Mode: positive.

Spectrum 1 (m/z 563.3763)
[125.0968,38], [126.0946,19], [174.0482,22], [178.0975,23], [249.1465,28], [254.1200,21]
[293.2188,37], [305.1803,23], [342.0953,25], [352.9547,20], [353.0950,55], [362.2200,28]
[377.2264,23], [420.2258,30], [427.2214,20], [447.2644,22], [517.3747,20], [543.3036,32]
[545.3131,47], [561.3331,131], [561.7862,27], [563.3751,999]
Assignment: Ion formula C27H56NaO10+; adduct and structure open. Another ion of the same compound would help confirm this. Elutes at 4.6 min.

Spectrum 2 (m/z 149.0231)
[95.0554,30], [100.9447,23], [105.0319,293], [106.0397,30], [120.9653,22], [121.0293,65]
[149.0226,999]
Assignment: Ion formula C8H5O3+; adduct and structure open. This scan alone may not settle the call. Elutes at 4.5 min.

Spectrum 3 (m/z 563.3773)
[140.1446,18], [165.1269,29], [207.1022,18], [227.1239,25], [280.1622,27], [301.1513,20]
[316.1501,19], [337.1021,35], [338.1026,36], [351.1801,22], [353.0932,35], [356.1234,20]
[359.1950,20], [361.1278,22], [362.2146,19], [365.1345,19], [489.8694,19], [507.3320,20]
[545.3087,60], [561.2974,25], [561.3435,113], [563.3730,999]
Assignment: Ion formula C27H56NaO10+; adduct and structure open. Another ion of the same compound would help confirm this. Elutes at 4.6 min.

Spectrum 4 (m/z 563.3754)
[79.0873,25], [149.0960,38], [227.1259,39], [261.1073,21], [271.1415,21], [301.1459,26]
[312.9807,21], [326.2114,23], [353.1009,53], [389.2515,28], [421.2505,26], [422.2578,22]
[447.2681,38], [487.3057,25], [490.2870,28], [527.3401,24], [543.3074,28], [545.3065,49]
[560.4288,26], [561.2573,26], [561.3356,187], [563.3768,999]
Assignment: Ion formula C27H56NaO10+; adduct and structure open. Another ion of the same compound would help confirm this. Elutes at 4.6 min.

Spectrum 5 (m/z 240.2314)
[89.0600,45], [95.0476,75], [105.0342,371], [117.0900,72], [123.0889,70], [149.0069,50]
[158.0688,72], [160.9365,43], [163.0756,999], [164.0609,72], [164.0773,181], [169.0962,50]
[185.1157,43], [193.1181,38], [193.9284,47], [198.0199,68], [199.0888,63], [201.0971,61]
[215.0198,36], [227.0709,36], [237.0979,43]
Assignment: Tentative composition C15H30NO+. Possibly formed in the source. Much of the strong signal is not assigned to this ion. Elutes at 4.5 min.

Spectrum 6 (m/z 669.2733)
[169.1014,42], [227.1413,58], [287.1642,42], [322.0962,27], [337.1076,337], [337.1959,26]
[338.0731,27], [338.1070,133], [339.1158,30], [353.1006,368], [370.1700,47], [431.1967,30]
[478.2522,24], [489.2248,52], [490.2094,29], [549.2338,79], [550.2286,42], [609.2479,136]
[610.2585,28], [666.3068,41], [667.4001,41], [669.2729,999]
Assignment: Tentative composition C30H46NaO15+. This scan alone may not settle the call. Elutes at 4.6 min.
Assigned peaks: 669.2729 C30H46NaO15+ (precursor) | 609.2479 C28H42NaO13+ | 549.2338 C28H37O11+ | 339.1158 C27H15+ | 337.1959 C26H25+ | 337.1076 C20H17O5+ | 287.1642 C18H23O3+ | 227.1413 C14H20NaO+ | 169.1014 C13H13+

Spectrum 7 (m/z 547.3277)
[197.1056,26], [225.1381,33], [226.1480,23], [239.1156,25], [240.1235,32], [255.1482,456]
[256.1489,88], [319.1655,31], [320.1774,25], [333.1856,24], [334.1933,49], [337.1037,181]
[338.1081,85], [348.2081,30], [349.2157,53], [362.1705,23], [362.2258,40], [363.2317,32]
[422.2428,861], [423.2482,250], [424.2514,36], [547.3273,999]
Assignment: C32H43N4O4+; most likely C32H42N4O4 as [M+H]+. No structure assigned. Elutes at 4.5 min.
Assigned peaks: 547.3273 C32H43N4O4+ (precursor) | 422.2428 C25H32N3O3+ | 349.2157 C24H29O2+ | 337.1037 C18H15N3O4+• | 255.1482 C16H19N2O+

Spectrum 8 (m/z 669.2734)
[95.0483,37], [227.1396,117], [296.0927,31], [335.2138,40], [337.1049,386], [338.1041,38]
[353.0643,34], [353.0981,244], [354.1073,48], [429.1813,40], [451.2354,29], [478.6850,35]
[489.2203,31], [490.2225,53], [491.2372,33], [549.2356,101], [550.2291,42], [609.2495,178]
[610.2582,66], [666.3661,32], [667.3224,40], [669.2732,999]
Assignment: Tentative composition C30H46NaO15+. This scan alone may not settle the call. Elutes at 4.6 min.
Assigned peaks: 669.2732 C30H46NaO15+ (precursor) | 609.2495 C28H42NaO13+ | 227.1396 C14H20NaO+ | 95.0483 C6H7O+

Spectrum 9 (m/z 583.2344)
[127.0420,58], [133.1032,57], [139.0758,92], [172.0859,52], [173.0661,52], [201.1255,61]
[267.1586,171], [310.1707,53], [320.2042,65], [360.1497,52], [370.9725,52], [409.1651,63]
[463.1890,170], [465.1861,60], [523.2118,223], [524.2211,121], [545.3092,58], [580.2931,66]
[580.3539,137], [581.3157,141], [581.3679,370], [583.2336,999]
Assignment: Tentative composition C26H40NaO13+. This scan alone may not settle the call. Elutes at 4.4 min.

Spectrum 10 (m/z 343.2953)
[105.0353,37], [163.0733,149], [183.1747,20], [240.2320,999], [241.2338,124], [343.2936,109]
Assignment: Tentative composition C19H39N2O3+. This scan alone may not settle the call. Elutes at 4.5 min.
Assigned peaks: 343.2936 C19H39N2O3+ (precursor) | 240.2320 C15H30NO+

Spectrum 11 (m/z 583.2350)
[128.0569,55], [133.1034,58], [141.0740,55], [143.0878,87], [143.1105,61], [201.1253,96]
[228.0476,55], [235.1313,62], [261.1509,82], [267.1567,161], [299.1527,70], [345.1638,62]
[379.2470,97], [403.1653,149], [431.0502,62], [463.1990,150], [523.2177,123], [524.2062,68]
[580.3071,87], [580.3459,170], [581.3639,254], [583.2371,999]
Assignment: Ion formula C26H40NaO13+; adduct and structure open. This scan alone may not settle the call. Elutes at 4.4 min.

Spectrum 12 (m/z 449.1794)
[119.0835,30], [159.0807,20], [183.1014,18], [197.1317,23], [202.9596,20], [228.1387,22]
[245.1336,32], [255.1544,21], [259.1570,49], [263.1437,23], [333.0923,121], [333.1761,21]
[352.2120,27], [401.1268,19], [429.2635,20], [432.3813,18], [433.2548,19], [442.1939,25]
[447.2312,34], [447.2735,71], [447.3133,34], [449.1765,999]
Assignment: Tentative composition C21H30NaO9+. This scan alone may not settle the call. Elutes at 4.4 min.

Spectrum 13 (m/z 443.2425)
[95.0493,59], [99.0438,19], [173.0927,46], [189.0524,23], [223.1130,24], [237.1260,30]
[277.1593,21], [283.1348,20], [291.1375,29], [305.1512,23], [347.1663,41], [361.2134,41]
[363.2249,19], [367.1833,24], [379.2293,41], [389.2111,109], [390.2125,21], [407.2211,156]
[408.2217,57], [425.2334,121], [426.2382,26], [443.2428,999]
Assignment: Ion formula C26H35O6+; adduct and structure open. This scan alone may not settle the call. Elutes at 4.4 min.
Possible structures for C26H34O6 [M+H]+ (probability): CC1(C)C(=O)CCC2(C)C1CC(O)C1(C)C2CCC2(C)C(c3ccoc3)OC(=O)C3OC321, p=0.08 | CC12C(=O)CC3C(C)(C1=CCC2c1ccoc1)C(O)C1OCC2(C)C(O)CC(O)C3(C)C12, p=0.04 | something else, p=0.88
Assigned peaks: 443.2428 C26H35O6+ (precursor) | 425.2334 C26H33O5+ | 407.2211 C26H31O4+ | 389.2111 C26H29O3+ | 277.1593 C20H21O+ | 237.1260 C17H17O+ | 99.0438 C5H7O2+ | 95.0493 C6H7O+

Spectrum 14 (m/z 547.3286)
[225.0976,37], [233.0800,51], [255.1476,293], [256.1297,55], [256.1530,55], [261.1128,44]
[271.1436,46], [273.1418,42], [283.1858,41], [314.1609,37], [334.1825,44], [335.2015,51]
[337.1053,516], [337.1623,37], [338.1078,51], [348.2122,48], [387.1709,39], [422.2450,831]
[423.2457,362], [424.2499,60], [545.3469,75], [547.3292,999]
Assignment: C32H43N4O4+; most likely C32H42N4O4 as [M+H]+. No structure assigned. Likely class: Tetrapyrroles and derivatives. This scan alone may not settle the call. Elutes at 4.5 min.
Assigned peaks: 547.3292 C32H43N4O4+ (precursor) | 387.1709 C24H23N2O3+ | 337.1053 C18H15N3O4+• | 335.2015 C23H27O2+ | 271.1436 C16H19N2O2+ | 256.1297 C11H18N3O4+ | 255.1476 C16H19N2O+ | 233.0800 C13H13O4+ | 225.0976 C9H13N4O3+

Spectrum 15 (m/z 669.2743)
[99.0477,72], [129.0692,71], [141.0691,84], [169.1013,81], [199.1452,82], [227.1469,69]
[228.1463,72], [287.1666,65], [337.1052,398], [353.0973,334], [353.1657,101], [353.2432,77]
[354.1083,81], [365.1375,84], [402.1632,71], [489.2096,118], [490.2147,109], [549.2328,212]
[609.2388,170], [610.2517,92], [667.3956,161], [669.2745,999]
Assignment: Tentative composition C35H42N4NaO6S+. This scan alone may not settle the call. Elutes at 4.6 min.
Possible structures for C35H42N4O6S [M+Na]+ (probability): COc1ccc2c(OC3CC4C(=O)NC5(C(=O)O)CC5C=CCCCCN(C)C(=O)C4C3)cc(-c3nc(C(C)C)cs3)nc2c1C, p=0.24 | something else, p=0.76
Assigned peaks: 669.2745 C35H42N4NaO6S+ (precursor) | 609.2388 C34H38N2NaO5S+ | 287.1666 C15H27O3S+ | 228.1463 C12H19N3Na+ | 141.0691 C11H9+ | 129.0692 C10H9+

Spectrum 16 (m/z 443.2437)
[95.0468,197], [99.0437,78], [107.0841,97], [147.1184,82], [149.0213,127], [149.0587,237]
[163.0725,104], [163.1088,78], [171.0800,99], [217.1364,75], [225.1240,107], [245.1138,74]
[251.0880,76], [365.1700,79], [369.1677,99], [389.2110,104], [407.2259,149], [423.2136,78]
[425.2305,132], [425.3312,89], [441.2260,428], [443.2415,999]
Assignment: Ion formula C26H35O6+; adduct and structure open. This scan alone may not settle the call. Elutes at 4.4 min.

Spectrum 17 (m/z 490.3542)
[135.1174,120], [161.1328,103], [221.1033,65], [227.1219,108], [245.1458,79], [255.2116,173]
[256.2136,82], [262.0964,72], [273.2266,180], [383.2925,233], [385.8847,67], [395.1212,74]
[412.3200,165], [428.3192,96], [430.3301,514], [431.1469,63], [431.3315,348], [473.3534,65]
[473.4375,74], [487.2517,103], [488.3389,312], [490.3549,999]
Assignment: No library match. No formula scored well. Low-mass fragments fit 161.1328 C12H17+. Elutes at 4.4 min.

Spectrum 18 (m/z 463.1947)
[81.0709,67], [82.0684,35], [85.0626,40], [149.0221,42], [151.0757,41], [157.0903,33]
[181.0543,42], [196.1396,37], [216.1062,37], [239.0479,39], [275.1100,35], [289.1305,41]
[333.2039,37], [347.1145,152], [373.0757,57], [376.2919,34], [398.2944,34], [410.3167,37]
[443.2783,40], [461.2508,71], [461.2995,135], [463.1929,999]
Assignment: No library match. No formula scored well. Low-mass fragments fit 151.0757 C9H11O2+. Elutes at 4.6 min.

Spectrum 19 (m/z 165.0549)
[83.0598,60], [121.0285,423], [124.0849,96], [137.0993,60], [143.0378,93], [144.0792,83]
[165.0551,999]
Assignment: Tentative composition C9H9O3+. Elutes at 4.6 min.
Assigned peaks: 165.0551 C9H9O3+ (precursor) | 121.0285 C7H5O2+

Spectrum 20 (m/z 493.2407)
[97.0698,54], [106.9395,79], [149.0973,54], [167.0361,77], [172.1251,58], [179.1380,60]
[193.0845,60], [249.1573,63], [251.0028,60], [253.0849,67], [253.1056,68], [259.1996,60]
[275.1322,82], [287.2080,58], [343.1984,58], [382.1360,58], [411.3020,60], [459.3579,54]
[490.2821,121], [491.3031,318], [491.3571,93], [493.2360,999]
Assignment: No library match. No formula scored well. Elutes at 4.6 min.

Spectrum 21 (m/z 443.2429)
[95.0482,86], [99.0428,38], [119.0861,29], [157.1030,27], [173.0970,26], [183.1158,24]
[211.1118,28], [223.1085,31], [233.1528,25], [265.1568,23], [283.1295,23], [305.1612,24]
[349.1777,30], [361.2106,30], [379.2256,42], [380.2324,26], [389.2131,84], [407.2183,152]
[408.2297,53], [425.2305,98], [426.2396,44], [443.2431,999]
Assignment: Ion formula C26H35O6+; adduct and structure open. Elutes at 4.4 min.

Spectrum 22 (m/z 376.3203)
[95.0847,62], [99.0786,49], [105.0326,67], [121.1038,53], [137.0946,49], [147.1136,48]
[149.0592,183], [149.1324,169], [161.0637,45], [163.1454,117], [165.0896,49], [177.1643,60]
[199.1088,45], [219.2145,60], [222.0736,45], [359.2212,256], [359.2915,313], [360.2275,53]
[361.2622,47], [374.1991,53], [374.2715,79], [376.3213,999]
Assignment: Tentative composition C24H42NO2+. Elutes at 4.6 min.

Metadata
Source: Homo sapiens
Mass spectrometer: maXis
Sample metadata: material: feces
Data set: Danone fermentation study
Tags: fecal, fermentation, fermented foods
MassIVE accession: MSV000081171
